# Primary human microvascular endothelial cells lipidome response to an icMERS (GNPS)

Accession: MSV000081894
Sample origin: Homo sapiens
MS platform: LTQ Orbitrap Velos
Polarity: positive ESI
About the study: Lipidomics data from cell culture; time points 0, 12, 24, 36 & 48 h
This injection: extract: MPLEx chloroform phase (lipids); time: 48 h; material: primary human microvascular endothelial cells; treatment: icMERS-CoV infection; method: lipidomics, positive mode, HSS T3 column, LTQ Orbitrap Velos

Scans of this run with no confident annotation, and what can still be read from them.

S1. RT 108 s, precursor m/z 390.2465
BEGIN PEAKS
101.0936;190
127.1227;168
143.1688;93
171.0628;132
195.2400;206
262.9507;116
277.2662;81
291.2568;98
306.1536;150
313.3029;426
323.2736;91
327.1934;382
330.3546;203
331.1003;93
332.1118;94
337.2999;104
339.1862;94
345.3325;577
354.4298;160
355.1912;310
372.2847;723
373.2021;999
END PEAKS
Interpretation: By mass alone: 127.1227 C7H15N2+.

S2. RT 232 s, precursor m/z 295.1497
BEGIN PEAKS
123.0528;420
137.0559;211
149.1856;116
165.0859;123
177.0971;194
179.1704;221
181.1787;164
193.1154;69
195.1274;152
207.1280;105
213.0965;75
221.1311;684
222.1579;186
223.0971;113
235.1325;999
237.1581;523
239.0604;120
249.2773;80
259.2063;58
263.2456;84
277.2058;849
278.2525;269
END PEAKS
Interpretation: Best ion formula, uncertain: C14H24NaO5+. A better scan would help confirm this. Much of the strong signal is not assigned to this ion.

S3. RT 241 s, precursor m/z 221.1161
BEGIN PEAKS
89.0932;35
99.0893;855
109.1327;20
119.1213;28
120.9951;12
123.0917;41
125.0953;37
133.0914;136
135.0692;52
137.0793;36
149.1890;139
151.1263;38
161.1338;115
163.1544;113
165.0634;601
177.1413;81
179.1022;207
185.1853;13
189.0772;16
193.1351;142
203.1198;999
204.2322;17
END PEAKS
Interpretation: The ion is C13H17O3+. A better scan would help confirm this. Much of the strong signal is not assigned to this ion.

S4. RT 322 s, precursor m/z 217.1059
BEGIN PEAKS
95.0483;22
95.0849;16
101.0592;36
111.0435;336 "C6H7O2+"
127.0749;16
129.0541;32
133.0640;26
135.0799;18
147.0798;43
149.0588;25
155.0696;999 "C8H11O3+"
159.0799;20
159.1162;24
161.0591;170
161.0956;85
173.0801;808 "C8H13O4+"
175.1110;93
189.0538;52
189.0902;268
189.1272;56
199.0960;138 "C10H15O4+"
199.1474;20
END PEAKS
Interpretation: Best ion formula, uncertain: C10H17O5+. This spectrum alone may not be enough to confirm it. Estimated probability 0.71.
Ranked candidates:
Lactone G (AA-DEG), O=C1CCCCC(=O)OCCOCCO1 as [M+H]+: 27%
bis(2-hydroxyethyl) hexanedioate, O=C(CCCCC(=O)OCCO)OCCO as [M+H-H2O]+: 11%
not listed: 62%

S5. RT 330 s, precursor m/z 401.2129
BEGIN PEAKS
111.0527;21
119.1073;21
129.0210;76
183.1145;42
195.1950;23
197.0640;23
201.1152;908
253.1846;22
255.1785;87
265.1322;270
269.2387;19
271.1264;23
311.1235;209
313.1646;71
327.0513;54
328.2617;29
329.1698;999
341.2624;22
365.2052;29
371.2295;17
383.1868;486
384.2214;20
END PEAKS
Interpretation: The ion is C20H33O8+. A better scan would help confirm this. Much of the strong signal is not assigned to this ion.

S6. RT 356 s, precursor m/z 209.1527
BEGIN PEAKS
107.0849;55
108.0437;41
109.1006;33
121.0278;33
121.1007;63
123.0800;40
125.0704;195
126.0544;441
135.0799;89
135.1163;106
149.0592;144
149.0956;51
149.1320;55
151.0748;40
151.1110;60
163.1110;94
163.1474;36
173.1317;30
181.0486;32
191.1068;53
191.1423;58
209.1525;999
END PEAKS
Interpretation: C13H21O2+; most likely C13H20O2 as [M+H]+. No structure assigned.

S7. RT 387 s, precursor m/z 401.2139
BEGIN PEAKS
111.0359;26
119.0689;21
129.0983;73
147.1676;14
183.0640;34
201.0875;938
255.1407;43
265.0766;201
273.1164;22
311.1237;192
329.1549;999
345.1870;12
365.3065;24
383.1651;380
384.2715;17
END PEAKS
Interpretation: The ion is C20H33O8+. A better scan would help confirm this. Much of the strong signal is not assigned to this ion.

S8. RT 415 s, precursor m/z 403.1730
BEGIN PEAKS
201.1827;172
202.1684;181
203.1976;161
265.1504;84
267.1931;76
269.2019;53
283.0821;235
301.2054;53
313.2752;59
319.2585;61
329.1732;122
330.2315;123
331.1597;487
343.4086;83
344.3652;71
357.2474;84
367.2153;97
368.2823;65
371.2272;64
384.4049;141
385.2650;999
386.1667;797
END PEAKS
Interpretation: Best ion formula, uncertain: C22H27O7+. A better scan would help confirm this. Much of the strong signal is not assigned to this ion.

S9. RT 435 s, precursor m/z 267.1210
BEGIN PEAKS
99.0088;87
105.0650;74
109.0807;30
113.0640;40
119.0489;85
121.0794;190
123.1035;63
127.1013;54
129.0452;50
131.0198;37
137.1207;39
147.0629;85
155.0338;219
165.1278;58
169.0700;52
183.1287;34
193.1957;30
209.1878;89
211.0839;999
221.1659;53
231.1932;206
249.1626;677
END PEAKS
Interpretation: By mass alone: 155.0338 C7H7O4+, 105.0650 C3H9N2O2+.

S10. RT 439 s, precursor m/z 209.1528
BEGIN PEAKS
107.0850;10 "C8H11+"
109.1005;8 "C8H13+"
121.1007;12 "C9H13+"
123.1163;13 "C9H15+"
125.0703;20
125.0956;8 "C8H13O+"
126.0544;54
135.0798;23 "C9H11O+"
135.1163;17 "C10H15+"
139.1112;8 "C9H15O+"
149.0228;7
149.0593;8
149.1320;10 "C11H17+"
151.1112;9 "C10H15O+"
153.0903;51 "C9H13O2+"
163.1474;19 "C12H19+"
167.1060;33 "C10H15O2+"
181.0490;19
191.1067;10
191.1421;26 "C13H19O+"
191.1788;7
209.1523;999 "C13H21O2+ (precursor)"
END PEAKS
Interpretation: C13H21O2+; most likely C13H20O2 as [M+H]+. No structure assigned. Estimated probability 0.84.

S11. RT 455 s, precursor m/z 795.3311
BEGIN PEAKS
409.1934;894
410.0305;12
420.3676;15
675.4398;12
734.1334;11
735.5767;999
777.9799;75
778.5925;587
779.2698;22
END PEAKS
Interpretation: Best ion formula, uncertain: C44H52NaO12+. Much of the strong signal is not assigned to this ion.

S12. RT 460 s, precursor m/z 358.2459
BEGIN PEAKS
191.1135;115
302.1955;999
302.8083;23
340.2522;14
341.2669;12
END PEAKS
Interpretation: Best ion formula, uncertain: C21H32N3O2+. A better scan would help confirm this. Much of the strong signal is not assigned to this ion.

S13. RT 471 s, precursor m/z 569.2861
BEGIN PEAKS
135.0430;625 "C8H7O2+"
149.1528;45
159.0918;68
173.0560;93
265.1045;324 "C14H17O5+"
283.1638;129
285.1595;974
286.1795;32
307.2480;32
325.1930;999 "C25H25+"
326.2378;34
327.2902;437
356.3422;37
457.3511;92
475.3566;32
511.3644;47
537.4100;37
539.2697;43
551.4712;212
552.4213;65
557.7274;40
560.6580;74
END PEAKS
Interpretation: Tentatively CC(C)(c1ccc(O)cc1)c1ccc(OCC(O)COc2ccc(C(C)(C)c3ccc(OCC4CO4)cc3)cc2)cc1 or a related isomer (C36H40O6, [M+H]+). Class: Benzene and substituted derivatives. A better scan would help confirm this. Estimated probability 0.50.
Ranked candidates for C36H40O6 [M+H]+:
CC1(C)c2ccc(cc2)OCC(O)COc2ccc(cc2)C(C)(C)c2ccc(cc2)OCC(O)COc2ccc1cc2: 22%
CC(C)(c1ccc(O)cc1)c1ccc(OCC(O)COc2ccc(C(C)(C)c3ccc(OCC4CO4)cc3)cc2)cc1: 18%
not listed: 60%

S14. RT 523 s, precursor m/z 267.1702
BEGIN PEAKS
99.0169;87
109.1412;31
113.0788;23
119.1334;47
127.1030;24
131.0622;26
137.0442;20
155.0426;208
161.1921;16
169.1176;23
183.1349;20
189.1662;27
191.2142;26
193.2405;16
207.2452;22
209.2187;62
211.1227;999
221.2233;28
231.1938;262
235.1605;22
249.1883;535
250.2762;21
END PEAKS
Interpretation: Best ion formula, uncertain: C12H28O4P+. Much of the strong signal is not assigned to this ion.

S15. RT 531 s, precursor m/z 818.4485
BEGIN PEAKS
101.0591;56 "C5H9O2+"
111.0435;222 "C6H7O2+"
129.0541;270 "C6H9O3+"
147.0647;42 "C6H11O4+"
183.1008;329 "C10H15O3+"
201.1115;999 "C10H17O4+"
221.0800;12
255.1582;197 "C14H23O4+"
273.1684;20
293.1375;21
311.1477;97 "C16H23O6+"
329.1580;208 "C16H25O7+"
365.1930;13
383.2048;123 "C20H31O7+"
401.2154;488 "C20H33O8+"
455.2619;24
511.2523;56 "C26H39O10+"
529.2620;58 "C26H41O11+"
583.3083;26
601.3189;90 "C30H49O12+"
711.3534;15
801.4221;31
END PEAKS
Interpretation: [M+NH4]+ of C40H64O16; best candidate, uncertain: O=C1CCCCC(=O)OCCCCOC(=O)CCCCC(=O)OCCCCOC(=O)CCCCC(=O)OCCCCOC(=O)CCCCC(=O)OCCCCO1. Estimated probability 0.61.
Ranked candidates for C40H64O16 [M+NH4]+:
O=C1CCCCC(=O)OCCCCOC(=O)CCCCC(=O)OCCCCOC(=O)CCCCC(=O)OCCCCOC(=O)CCCCC(=O)OCCCCO1: 61%
not listed: 39%

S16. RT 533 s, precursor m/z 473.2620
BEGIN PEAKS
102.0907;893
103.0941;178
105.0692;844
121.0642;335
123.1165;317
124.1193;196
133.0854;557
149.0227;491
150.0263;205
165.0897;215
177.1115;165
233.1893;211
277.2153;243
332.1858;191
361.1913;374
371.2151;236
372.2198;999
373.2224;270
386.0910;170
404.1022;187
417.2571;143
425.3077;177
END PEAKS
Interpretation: By mass alone: 133.0854 C6H13O3+, 123.1165 C9H15+, 121.0642 C8H9O+, 105.0692 C8H9+.

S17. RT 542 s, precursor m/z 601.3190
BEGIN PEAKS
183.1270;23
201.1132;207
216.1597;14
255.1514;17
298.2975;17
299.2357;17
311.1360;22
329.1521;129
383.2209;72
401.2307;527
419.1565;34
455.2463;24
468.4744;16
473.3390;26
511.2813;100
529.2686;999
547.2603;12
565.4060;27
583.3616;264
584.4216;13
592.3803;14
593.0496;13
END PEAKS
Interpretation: The ion is C30H49O12+. A better scan would help confirm this.

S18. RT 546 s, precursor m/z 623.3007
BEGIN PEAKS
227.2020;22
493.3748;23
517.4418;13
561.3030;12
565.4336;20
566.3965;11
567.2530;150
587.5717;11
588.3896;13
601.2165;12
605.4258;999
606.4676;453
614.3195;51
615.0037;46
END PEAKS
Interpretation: The ion is C30H48NaO12+. Another ion of the same compound would help confirm this.

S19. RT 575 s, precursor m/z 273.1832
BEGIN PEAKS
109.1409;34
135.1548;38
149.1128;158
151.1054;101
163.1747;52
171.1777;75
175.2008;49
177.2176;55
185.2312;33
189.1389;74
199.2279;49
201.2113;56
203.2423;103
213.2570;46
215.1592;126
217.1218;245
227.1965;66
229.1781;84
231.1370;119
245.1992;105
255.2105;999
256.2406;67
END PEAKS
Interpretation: Best ion formula, uncertain: C18H25O2+. A better scan would help confirm this. Much of the strong signal is not assigned to this ion.

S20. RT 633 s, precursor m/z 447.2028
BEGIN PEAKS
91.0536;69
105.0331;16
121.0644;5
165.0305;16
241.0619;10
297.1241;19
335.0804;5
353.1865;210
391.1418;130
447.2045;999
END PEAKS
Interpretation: Neutral losses: C4H8 to 391.1418. By mass alone: 91.0536 C7H7+. Formula candidates: C21H37O6P2+, score 0.34.

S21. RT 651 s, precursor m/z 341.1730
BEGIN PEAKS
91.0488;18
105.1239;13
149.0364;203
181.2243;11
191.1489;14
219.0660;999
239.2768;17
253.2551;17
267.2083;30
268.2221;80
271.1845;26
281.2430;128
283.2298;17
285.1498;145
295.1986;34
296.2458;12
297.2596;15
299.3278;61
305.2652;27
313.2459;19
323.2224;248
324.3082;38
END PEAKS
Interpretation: The ion is C21H25O4+. A better scan would help confirm this.

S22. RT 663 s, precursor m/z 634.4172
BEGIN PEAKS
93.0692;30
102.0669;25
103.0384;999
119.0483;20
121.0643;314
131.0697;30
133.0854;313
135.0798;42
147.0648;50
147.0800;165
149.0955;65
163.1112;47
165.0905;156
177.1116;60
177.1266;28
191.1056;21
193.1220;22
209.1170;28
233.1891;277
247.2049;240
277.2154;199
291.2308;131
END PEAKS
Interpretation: By mass alone: 149.0955 C10H13O+, 133.0854 C6H13O3+, 121.0643 C8H9O+, 103.0384 C4H7O3+. Formula candidates: C38H56N3O5+, score 0.20.
